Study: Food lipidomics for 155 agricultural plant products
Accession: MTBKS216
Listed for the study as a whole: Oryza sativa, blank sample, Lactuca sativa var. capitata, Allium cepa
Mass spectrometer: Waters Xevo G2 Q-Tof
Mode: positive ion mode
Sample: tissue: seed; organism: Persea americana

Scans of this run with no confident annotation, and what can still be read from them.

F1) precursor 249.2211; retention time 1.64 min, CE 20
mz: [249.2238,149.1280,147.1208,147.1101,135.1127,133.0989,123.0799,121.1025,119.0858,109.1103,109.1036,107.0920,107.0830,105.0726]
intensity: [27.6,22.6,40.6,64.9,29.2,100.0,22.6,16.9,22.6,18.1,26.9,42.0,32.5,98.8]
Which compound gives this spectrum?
Ion formula C17H29O+; adduct and structure open. Some main peaks are unassigned, so the spectrum may be mixed.

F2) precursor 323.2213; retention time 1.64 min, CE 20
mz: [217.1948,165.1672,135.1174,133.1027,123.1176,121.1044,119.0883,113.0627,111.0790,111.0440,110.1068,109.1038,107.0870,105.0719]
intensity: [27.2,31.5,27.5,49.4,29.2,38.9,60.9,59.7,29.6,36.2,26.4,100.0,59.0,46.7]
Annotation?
Assigned ions: 217.1948 C16H25+, 123.1176 C9H15+, 111.0440 C6H7O2+. Tentative composition C19H31O4+. Some main peaks are unassigned, so the spectrum may be mixed.

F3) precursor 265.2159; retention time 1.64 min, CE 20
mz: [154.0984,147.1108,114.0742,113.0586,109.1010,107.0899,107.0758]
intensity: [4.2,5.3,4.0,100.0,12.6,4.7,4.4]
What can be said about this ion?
Tentative composition C17H29O2+. This scan alone may not settle the call.

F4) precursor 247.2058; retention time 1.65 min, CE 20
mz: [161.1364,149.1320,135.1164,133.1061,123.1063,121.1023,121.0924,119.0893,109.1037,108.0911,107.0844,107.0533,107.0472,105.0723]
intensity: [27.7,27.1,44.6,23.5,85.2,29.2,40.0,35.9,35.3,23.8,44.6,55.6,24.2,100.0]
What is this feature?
Main product ions: 149.1320 C11H17+, 107.0844 C8H11+. Tentative composition C17H27O+. Some main peaks are unassigned, so the spectrum may be mixed.

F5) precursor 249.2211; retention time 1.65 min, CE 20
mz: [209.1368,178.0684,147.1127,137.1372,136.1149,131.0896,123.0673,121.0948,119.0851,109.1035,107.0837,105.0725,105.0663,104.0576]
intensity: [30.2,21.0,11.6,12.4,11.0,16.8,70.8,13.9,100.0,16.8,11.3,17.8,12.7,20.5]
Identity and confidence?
Tentative composition C17H29O+. Some main peaks are unassigned, so the spectrum may be mixed.

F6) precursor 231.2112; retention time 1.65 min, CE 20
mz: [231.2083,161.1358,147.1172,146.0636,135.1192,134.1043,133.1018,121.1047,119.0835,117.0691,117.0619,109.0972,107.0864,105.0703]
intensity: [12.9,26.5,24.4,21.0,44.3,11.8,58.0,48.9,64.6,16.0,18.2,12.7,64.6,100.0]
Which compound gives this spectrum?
Tentative composition C17H27+. This scan alone may not settle the call. (p = 0.79)

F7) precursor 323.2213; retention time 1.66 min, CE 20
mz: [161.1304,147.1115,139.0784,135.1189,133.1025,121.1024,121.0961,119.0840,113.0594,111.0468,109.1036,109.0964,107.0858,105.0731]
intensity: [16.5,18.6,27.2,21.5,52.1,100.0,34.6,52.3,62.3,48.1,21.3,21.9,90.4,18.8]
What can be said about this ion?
Tentative composition C19H31O4+. This scan alone may not settle the call. Some main peaks are unassigned, so the spectrum may be mixed.

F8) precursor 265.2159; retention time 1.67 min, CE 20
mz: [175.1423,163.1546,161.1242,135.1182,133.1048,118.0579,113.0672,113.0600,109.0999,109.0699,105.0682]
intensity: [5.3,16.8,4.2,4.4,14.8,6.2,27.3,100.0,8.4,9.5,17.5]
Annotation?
Tentative composition C17H29O2+. (p = 0.70).
Candidates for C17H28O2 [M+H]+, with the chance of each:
0.32 3,7,11-Trimethyl-2,6,10-dodecatrienyl acetate, CC(=O)OCC=C(C)CCC=C(C)CCC=C(C)C
0.09 ethyl (2E,4E)-3,7,11-trimethyldodeca-2,4,10-trienoate, CCOC(=O)C=C(C)C=CCC(C)CCC=C(C)C
0.06 CCCC(C)C=C(C)C1OC(CC)=C(C)C(=O)C1C
0.53 something else

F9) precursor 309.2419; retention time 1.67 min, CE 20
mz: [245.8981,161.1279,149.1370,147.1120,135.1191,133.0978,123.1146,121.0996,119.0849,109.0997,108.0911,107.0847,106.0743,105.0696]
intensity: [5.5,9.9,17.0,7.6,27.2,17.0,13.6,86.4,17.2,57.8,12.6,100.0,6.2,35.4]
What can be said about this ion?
Ion formula C19H33O3+; adduct and structure open. This scan alone may not settle the call.

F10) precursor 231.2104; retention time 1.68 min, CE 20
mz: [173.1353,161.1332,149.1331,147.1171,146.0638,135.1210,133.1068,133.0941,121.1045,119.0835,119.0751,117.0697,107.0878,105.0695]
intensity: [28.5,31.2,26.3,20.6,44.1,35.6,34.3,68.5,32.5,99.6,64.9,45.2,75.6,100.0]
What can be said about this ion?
Fragment formulas: 161.1332 C12H17+, 149.1331 C11H17+, 117.0697 C9H9+, 105.0695 C8H9+. Tentative composition C17H27+. Some main peaks are unassigned, so the spectrum may be mixed.

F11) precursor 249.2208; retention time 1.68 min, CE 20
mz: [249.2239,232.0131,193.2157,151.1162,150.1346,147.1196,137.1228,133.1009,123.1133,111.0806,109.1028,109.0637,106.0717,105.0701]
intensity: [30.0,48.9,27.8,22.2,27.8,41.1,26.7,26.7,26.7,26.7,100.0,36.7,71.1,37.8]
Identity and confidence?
Ion formula C17H29O+; adduct and structure open. This scan alone may not settle the call. Some main peaks are unassigned, so the spectrum may be mixed.

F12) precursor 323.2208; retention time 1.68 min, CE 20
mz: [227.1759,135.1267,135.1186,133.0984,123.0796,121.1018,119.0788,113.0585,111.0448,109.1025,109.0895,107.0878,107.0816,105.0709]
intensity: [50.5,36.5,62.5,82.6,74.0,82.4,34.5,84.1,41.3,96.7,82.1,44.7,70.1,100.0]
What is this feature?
Assigned ions: 123.0796 C8H11O+, 111.0448 C6H7O2+, 105.0709 C8H9+. Tentative composition C19H31O4+. Some main peaks are unassigned, so the spectrum may be mixed.

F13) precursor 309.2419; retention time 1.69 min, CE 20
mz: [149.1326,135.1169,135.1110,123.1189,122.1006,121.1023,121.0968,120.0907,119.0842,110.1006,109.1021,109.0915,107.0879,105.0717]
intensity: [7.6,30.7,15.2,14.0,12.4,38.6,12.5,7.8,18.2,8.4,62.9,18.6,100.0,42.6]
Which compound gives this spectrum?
Ion formula C19H33O3+; adduct and structure open. This scan alone may not settle the call. Some main peaks are unassigned, so the spectrum may be mixed.

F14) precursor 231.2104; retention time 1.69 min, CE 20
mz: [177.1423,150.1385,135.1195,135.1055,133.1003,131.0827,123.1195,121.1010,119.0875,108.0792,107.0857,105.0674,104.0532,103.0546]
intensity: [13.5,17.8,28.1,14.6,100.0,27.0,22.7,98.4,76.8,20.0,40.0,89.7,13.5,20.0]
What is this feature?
Assigned ions: 133.1003 C10H13+, 107.0857 C8H11+. Tentative composition C17H27+. Some main peaks are unassigned, so the spectrum may be mixed.

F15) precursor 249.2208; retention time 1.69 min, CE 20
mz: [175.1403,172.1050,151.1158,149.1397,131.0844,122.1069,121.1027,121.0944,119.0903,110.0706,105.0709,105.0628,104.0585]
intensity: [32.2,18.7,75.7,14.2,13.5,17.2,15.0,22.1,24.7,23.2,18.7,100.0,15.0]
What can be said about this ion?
Ion formula C17H29O+; adduct and structure open. This scan alone may not settle the call. Some main peaks are unassigned, so the spectrum may be mixed.
